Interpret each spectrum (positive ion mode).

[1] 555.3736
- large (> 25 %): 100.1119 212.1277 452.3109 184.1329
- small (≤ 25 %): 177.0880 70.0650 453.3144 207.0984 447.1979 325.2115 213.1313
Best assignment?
Ion C28H51N4O7+, likely [M+H]+ of C28H50N4O7; structure open. (p = 0.85). Elutes at 5.0 min.
Peak assignments: 70.0650: C4H8N+ | 100.1119: C6H14N+ | 184.1329: C10H18NO2+ | 212.1277: C11H18NO3+ | 325.2115: C17H29N2O4+ | 452.3109: C24H42N3O5+

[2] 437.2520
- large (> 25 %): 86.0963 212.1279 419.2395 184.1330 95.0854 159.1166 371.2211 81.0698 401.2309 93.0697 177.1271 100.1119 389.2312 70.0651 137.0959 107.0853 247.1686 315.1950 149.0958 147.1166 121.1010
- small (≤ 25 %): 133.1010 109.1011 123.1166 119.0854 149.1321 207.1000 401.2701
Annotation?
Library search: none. No formula scored well. Precursor loses 2 H2O to 401.2309. Small ions: 159.1166 C12H15+, 149.1321 C11H17+, 149.0958 C10H13O+, 147.1166 C11H15+, 137.0959 C9H13O+, 133.1010 C10H13+, 123.1166 C9H15+, 121.1010 C9H13+, 119.0854 C9H11+, 109.1011 C8H13+, 107.0853 C8H11+, 100.1119 C6H14N+, 95.0854 C7H11+, 93.0697 C7H9+, 86.0963 C5H12N+, 81.0698 C6H9+, 70.0651 C4H8N+. Elutes at 5.0 min.

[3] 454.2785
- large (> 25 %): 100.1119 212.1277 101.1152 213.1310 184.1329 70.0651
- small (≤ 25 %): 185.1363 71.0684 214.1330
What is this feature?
Ion formula C24H40NO7+; adduct and structure open. This scan alone may not settle the call. (p = 0.94). Elutes at 5.0 min.
Peak assignments: 184.1329: C10H18NO2+ | 212.1277: C11H18NO3+

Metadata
Organism or sample type: Alternaria
MS platform: Q Exactive
Study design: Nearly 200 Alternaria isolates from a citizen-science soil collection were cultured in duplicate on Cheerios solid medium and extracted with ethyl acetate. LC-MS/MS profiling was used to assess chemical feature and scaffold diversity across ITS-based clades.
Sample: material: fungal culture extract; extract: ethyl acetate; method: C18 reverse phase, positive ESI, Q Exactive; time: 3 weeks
Dataset: Chemical and Genetic Fungal Diversity
Repository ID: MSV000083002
